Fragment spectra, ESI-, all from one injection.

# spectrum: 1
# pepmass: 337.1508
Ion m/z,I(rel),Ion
59.014,999,C2H3O2-
60.017,16,
63.958,10,
71.014,42,C3H3O2-
73.029,13,
85.030,24,
89.025,22,
99.009,19,
101.025,31,
113.024,24,
115.004,12,
119.050,13,
135.045,23,
149.061,33,
161.025,23,
161.046,21,
163.041,19,
164.072,10,
173.045,15,
190.070,10,
191.056,18,
233.046,14,
234.871,11,
237.041,16,
337.150,16,C14H25O9- precursor
Assignment: Ion formula probably C14H25O9-. CE 27.5.

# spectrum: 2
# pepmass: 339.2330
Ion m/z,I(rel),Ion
163.113,999,C11H15O- from *c1cc(C)cc(C(C)(C)C)c1O
164.116,35,
339.233,273,C23H31O2- precursor
Assignment: Likely 2,2`-Methylenebis(6-tert-butyl-p-cresol), Cc1cc(Cc2cc(C)cc(C(C)(C)C)c2O)c(O)c(C(C)(C)C)c1 (C23H32O2, [M-H]-). Likely class: Benzene and substituted derivatives. CE 27.5.
Structure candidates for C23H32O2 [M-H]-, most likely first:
- 2,2`-Methylenebis(6-tert-butyl-p-cresol), Cc1cc(Cc2cc(C)cc(C(C)(C)C)c2O)c(O)c(C(C)(C)C)c1 (0.88)
- other (0.12)

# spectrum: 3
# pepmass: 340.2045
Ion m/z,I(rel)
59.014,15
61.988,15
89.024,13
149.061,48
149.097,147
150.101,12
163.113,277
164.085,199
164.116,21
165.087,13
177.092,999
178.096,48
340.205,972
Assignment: By mass alone: 163.113 C11H15O-, 149.097 C10H13O-. Tentative formulas, best first: C18H31NO3P- (83% of fragment height); C19H31ClNO2- (77% of fragment height). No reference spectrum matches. CE 27.5.

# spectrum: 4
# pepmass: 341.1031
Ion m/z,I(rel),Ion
59.014,34,C2H3O2-
71.014,24,C3H3O2-
89.025,28,C3H5O3-
95.014,12,C5H3O2-
135.046,99,C8H7O2-
161.025,15,C9H5O3- loss of C10H12O3
176.193,12,
179.036,67,C9H7O4- loss of C10H10O2
179.057,13,
223.076,19,C15H11O2- loss of C4H6O4
237.093,17,C16H13O2- loss of C3H4O4
239.072,86,C15H11O3- loss of C4H6O3
240.079,15,
251.072,32,C16H11O3- loss of C3H6O3
253.087,105,C16H13O3- loss of C3H4O3
254.095,27,
265.087,20,C17H13O3- loss of C2H4O3
266.059,36,C16H10O4-•
267.066,29,C16H11O4- loss of C3H6O2
279.103,35,C18H15O3- loss of CH2O3
281.083,51,C17H13O4- loss of C2H4O2
281.155,23,
293.119,27,
294.126,47,
297.077,33,C17H13O5- loss of C2H4O
298.085,41,C17H14O5-•
307.062,19,C18H11O5- loss of CH6O
309.077,121,C18H13O5- loss of CH4O
309.150,289,
310.078,13,
310.154,25,
311.165,17,
313.109,282,C18H17O5- loss of CO
313.144,23,
314.112,35,
341.104,999,C19H17O6- precursor
Assignment: Composition C19H17O6-; not identified further. CE 27.5.

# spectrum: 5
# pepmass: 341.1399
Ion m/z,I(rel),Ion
50.895,6,
59.014,44,C2H3O2-
61.988,16,
66.076,5,
71.014,13,
89.024,14,
163.113,11,
165.092,22,C10H13O2- loss of C10H8O3
239.108,51,C16H15O2- loss of C4H6O3
240.113,11,
253.124,72,C17H17O2- loss of C3H4O3
254.131,29,
265.124,10,
266.095,26,
267.104,36,
280.112,13,
281.119,29,C18H17O3- loss of C2H4O2
281.150,31,
282.128,17,
283.098,59,C17H15O4- loss of C3H6O
297.114,19,C18H17O4- loss of C2H4O
298.122,32,
309.113,11,
313.145,383,C19H21O4- loss of CO
314.148,31,
326.117,28,
341.140,999,C20H21O5- precursor
Assignment: Ion formula probably C20H21O5-. CE 27.5.

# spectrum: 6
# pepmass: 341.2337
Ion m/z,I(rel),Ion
59.014,146,C2H3O2-
70.910,39,
71.014,78,C3H3O2-
84.022,110,
89.024,77,C3H5O3-
97.030,54,C5H5O2-
97.066,79,C6H9O-
99.045,44,C5H7O2-
101.024,35,C4H5O3-
119.035,30,C4H7O4-
171.103,333,C9H15O3- loss of C10H18O2
193.124,116,C12H17O2- loss of C7H16O3
209.060,36,
209.098,35,
211.133,34,
225.150,172,C13H21O3- loss of C6H12O2
243.160,61,C13H23O4- loss of C6H10O
253.124,52,
265.087,154,
297.113,44,
313.109,36,
341.234,999,C19H33O5- precursor
Assignment: A weak lead: FA 18:2;O3 methyl ester, C19H34O5, [M-H]-. CE 27.5.

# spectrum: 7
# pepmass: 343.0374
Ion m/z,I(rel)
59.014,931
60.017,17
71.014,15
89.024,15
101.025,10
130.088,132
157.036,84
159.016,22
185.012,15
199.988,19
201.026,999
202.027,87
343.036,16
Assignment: By mass alone: 130.088 C6H12NO2-, 59.014 C2H3O2-. Tentative formulas, best first: C10H16ClN2O7S- (97% of fragment height). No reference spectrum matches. CE 27.5.

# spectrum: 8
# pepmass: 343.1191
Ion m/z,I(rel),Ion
72.993,31,
109.030,12,
123.045,17,
133.030,36,
135.045,55,C8H7O2-
137.025,11,
145.029,18,
149.025,20,
151.040,10,
161.025,126,C9H5O3- loss of C10H14O3
179.035,23,
181.050,18,
197.045,24,
211.112,10,
225.129,999,C16H17O- loss of C3H2O5
226.132,88,
255.055,16,
255.103,16,
255.138,10,
269.118,33,
287.203,28,
295.062,33,
296.066,10,
299.129,253,C18H19O4- loss of CO2
299.163,20,
300.132,22,
315.198,47,
343.120,52,C19H19O6- precursor
Assignment: Ion formula probably C19H19O6-. CE 27.5.

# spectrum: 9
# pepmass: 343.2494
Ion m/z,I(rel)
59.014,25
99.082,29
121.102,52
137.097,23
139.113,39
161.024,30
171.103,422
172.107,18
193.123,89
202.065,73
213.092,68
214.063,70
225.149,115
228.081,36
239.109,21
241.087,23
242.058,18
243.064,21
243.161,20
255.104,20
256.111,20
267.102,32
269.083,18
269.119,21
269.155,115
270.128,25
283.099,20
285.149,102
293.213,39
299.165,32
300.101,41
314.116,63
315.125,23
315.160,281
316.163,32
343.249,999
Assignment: Probably FA 19:1;O3, C19H36O5, as [M-H]-. CE 27.5.

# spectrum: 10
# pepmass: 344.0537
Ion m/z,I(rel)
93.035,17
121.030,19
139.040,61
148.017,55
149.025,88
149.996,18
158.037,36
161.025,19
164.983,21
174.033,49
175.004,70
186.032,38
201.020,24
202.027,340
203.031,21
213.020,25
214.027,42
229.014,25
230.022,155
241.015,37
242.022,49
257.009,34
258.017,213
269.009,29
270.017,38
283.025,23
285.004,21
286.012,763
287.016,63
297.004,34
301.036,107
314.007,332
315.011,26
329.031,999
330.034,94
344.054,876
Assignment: By mass alone: 139.040 C7H7O3-. Tentative formulas, best first: C13H15NO8P- (92% of fragment height). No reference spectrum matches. CE 27.5.

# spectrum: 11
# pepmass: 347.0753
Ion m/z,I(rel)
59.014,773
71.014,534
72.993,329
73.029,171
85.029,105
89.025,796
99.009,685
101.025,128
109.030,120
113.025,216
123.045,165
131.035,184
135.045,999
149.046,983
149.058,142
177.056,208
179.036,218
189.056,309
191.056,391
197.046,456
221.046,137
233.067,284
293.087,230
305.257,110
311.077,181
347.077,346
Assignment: By mass alone: 149.046 C5H9O5-, 131.035 C5H7O4-, 123.045 C7H7O2-, 113.025 C5H5O3-, 109.030 C6H5O2-, 101.025 C4H5O3-, 99.009 C4H3O3-, 89.025 C3H5O3-, 85.029 C4H5O2-, 73.029 C3H5O2-, 72.993 C2HO3-, 71.014 C3H3O2-, 59.014 C2H3O2-. Possible markers: 113.025 (hexuronic acid or hexose fragment), 89.025 (lactate). Tentative formulas, best first: C11H16N4O7P- (93% of fragment height). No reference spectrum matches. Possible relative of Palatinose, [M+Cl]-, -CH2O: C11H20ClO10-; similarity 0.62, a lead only. CE 27.5.

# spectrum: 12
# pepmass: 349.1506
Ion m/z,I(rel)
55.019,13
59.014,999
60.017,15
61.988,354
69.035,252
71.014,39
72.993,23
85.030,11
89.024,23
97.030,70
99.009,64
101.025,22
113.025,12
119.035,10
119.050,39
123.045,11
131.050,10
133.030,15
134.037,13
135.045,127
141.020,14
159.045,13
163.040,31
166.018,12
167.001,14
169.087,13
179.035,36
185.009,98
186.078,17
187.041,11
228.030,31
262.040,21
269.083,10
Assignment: By mass alone: 99.009 C4H3O3-, 97.030 C5H5O2-, 69.035 C4H5O-, 59.014 C2H3O2-. No confident formula. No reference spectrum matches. CE 27.5.

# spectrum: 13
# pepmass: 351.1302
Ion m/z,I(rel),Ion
57.035,17,
59.014,999,C2H3O2-
69.955,15,
69.959,32,
71.014,105,C3H3O2-
73.030,34,
83.014,15,
85.030,39,
89.025,16,
99.009,12,
101.025,61,C4H5O3-
113.024,43,C5H5O3-
123.045,125,C7H7O2-
127.077,15,
129.056,15,
133.030,41,C8H5O2-
135.046,17,
147.067,15,
150.948,83,
152.088,11,
153.056,250,C8H9O3- loss of C6H14O7
154.061,15,
159.161,11,
161.046,117,C6H9O5- loss of C8H14O5
189.057,22,
189.077,48,C8H13O5- loss of C6H10O5
190.136,11,
192.959,506,
193.962,17,
209.843,12,
247.762,11,
260.297,12,
306.028,11,
315.108,81,
Assignment: Ion C14H23O10-, likely [M-H]- of C14H24O10; structure open. CE 27.5.

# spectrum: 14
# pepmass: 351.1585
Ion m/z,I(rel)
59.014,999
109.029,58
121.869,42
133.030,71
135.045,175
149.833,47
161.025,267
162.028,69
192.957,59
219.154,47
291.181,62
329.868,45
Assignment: By mass alone: 59.014 C2H3O2-. Tentative formulas, best first: C15H28O7P- (61% of fragment height). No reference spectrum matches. CE 27.5.

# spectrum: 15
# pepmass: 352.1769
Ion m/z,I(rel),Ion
58.030,25,
59.014,11,
81.035,15,
95.050,16,
109.066,10,
110.098,13,
123.045,10,
128.108,106,C7H14NO-
130.088,999,C6H12NO2-
131.091,33,
135.082,18,
154.088,27,
172.098,39,
177.092,10,
185.025,11,
246.187,16,
290.177,27,
308.187,136,C17H26NO4- loss of CO2
309.191,14,
334.166,38,
352.177,306,C18H26NO6- precursor
Assignment: [M-H]- of C18H27NO6; a weak lead is CCC(C)C(NC(=O)CC1CCC(=O)C1CC=CCC(=O)O)C(=O)O or something close to it. Likely class: Carboxylic acids and derivatives. CE 27.5.
Structure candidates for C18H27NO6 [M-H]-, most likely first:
- CCC(C)C(NC(=O)CC1CCC(=O)C1CC=CCC(=O)O)C(=O)O (0.37)
- other (0.63)

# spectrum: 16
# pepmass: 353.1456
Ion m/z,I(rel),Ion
56.018,48,
59.014,999,C2H3O2-
71.014,42,C3H3O2-
87.045,198,C4H7O2-
93.035,68,C6H5O-
101.061,71,C5H9O2-
135.045,146,C8H7O2-
152.917,94,
173.045,171,C7H9O5- loss of C7H16O5
179.035,69,C9H7O4- loss of C5H18O6
191.056,88,C7H11O6- loss of C7H14O4
194.929,104,
194.956,161,
237.055,58,
249.100,48,
268.905,46,
310.908,59,
Assignment: Ion formula probably C14H25O10-. CE 27.5.
